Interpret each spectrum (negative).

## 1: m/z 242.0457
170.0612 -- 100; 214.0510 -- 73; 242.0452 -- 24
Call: C13H8NO4-; most likely C13H9NO4 as [M-H]-. No structure assigned. Estimated probability 0.91.
Peaks:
- 170.0612: C11H8NO- (loss of C2O3)
- 214.0510: C12H8NO3- (loss of CO)
- 242.0452: C13H8NO4- precursor

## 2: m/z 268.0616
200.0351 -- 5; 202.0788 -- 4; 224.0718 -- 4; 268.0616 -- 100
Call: C15H10NO4-; most likely C15H11NO4 as [M-H]-. No structure assigned. Estimated probability 0.83.
Peaks:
- 200.0351: C11H6NO3- (loss of C4H4O)
- 224.0718: C14H10NO2- (loss of CO2)
- 268.0616: C15H10NO4- precursor
Possible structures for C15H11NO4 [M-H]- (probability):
- 3-(3-nitrophenyl)-2-phenylacrylic acid, O=C(O)C(=Cc1cccc([N+](=O)[O-])c1)c1ccccc1 (0.12)
- 3-(2-nitrophenyl)-2-phenylprop-2-enoic acid, O=C(O)C(=Cc1ccccc1[N+](=O)[O-])c1ccccc1 (0.06)
- Cc1ccc(-c2nc3c(C(=O)O)cccc3o2)c(O)c1 (0.06)
- other (0.76)

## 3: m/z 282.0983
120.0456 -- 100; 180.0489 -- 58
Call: C13H16NO6-; most likely C12H15NO4 as [M+HCOO]-. No structure assigned. This ion alone may not settle the call. Estimated probability 0.89.
Peaks:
- 120.0456: C7H6NO-

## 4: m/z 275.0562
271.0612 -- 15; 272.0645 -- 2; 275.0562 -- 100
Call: Ion formula C14H11O6-; adduct and structure open. This scan alone may not settle the call.

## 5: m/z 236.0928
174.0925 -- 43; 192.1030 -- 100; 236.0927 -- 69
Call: C12H14NO4-; most likely C12H15NO4 as [M-H]-. No structure assigned. This scan alone may not settle the call. Estimated probability 0.89.
Peaks:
- 174.0925: C11H12NO- (loss of CH2O3)
- 192.1030: C11H14NO2- (loss of CO2)
- 236.0927: C12H14NO4- precursor
Possible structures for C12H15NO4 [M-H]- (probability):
- Cc1c(C(=O)O)oc2c1C(=NO)CC(C)(C)C2 (0.04)
- CC(=O)C1ON2C(C(=O)O)=C3CCCCC3C12 (0.04)
- Funebradiol, CC1=C(n2c(CO)ccc2CO)C(=O)OC1C (0.03)
- other (0.89)

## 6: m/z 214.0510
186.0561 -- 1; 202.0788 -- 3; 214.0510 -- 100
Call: Ion formula probably C12H8NO3-.

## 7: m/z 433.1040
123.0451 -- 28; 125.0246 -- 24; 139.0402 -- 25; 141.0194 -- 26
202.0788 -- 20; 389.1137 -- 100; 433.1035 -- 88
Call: Losses from the precursor: CO2 to 389.1137. Tentative formulas, best first: C23H17N2O7- 0.81. The first would be C23H18N2O7 as [M-H]-. Under C23H17N2O7-: peaks explained: 389.1137 C22H17N2O5-, 141.0194 C6H5O4-, 139.0402 C7H7O3-, 125.0246 C6H5O3-, 123.0451 C7H7O2-.

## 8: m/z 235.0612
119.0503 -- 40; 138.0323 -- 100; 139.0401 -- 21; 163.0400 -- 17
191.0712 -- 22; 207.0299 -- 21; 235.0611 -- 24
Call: C12H11O5-; most likely C12H12O5 as [M-H]-. No structure assigned. Estimated probability 0.82.
Peaks:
- 119.0503: C8H7O-
- 138.0323: C7H6O3-•
- 139.0401: C7H7O3- (loss of C5H4O2)
- 163.0400: C9H7O3- (loss of C3H4O2)
- 191.0712: C11H11O3- (loss of CO2)
- 207.0299: C10H7O5- (loss of C2H4)
- 235.0611: C12H11O5- precursor

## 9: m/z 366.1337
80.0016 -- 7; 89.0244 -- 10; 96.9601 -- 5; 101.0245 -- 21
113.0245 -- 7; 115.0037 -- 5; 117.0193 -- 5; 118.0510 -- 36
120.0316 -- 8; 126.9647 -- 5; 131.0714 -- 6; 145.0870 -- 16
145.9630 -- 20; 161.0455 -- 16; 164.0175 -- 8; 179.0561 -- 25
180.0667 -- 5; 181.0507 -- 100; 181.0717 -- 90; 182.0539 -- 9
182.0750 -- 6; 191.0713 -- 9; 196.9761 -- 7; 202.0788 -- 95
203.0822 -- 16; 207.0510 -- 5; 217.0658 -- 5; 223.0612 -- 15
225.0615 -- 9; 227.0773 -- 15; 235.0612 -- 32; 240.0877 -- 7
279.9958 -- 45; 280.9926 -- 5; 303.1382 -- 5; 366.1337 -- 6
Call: By mass alone: 161.0455 C6H9O5-, 145.0870 C7H13O3-, 131.0714 C6H11O3-, 118.0510 C4H8NO3-, 117.0193 C4H5O4-, 113.0245 C5H5O3-, 101.0245 C4H5O3-, 89.0244 C3H5O3-.

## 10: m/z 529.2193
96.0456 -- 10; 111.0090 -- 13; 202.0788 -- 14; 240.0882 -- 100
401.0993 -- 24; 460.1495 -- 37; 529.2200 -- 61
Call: Tentative formulas, best first: C27H33N2O9- 0.82. The first would be C27H34N2O9 as [M-H]-. Under C27H33N2O9-: assigned ions: 401.0993 C19H17N2O8-, 240.0882 C11H14NO5-, 111.0090 C5H3O3-, 96.0456 C5H6NO-.

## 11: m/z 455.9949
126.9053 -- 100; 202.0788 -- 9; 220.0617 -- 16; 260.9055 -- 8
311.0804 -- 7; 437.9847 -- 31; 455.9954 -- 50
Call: Likely inorganic or metal-containing ion. Estimated probability 0.80.

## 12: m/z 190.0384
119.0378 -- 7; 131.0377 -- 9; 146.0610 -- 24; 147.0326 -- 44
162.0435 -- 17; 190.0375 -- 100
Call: Losses from the precursor: CO to 162.0435, HNCO to 147.0326.

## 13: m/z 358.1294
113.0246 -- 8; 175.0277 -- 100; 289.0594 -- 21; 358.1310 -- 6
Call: Ion formula probably C19H20NO6-. Estimated probability 0.81.
Peaks:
- 113.0246: C5H5O3-
- 175.0277: C9H5NO3-•
- 289.0594: C14H11NO6-•
- 358.1310: C19H20NO6- precursor

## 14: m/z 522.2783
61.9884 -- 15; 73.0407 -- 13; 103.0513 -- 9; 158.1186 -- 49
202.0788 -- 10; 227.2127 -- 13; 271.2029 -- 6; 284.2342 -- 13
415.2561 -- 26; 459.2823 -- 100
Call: By mass alone: 158.1186 C8H16NO2-, 103.0513 C3H7N2O2-, 73.0407 C2H5N2O-. Tentative formulas, best first: C21H40N5O10- 0.48.

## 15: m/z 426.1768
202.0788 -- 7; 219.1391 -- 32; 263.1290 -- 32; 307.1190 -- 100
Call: Ion formula probably C20H28NO9-. Estimated probability 0.53.
Peaks:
- 219.1391: C14H19O2-
- 263.1290: C15H19O4-
- 307.1190: C16H19O6-

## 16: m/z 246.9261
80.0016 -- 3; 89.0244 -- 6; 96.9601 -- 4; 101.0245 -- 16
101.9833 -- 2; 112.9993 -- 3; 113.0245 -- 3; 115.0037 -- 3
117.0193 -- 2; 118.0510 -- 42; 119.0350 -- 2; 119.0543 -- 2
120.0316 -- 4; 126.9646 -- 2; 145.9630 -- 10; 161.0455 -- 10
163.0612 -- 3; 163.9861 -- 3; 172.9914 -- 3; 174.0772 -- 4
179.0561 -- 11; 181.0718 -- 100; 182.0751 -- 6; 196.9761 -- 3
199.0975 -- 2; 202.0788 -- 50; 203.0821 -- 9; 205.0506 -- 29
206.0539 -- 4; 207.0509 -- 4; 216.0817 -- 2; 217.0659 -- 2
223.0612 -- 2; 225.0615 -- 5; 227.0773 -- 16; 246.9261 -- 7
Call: No annotation.
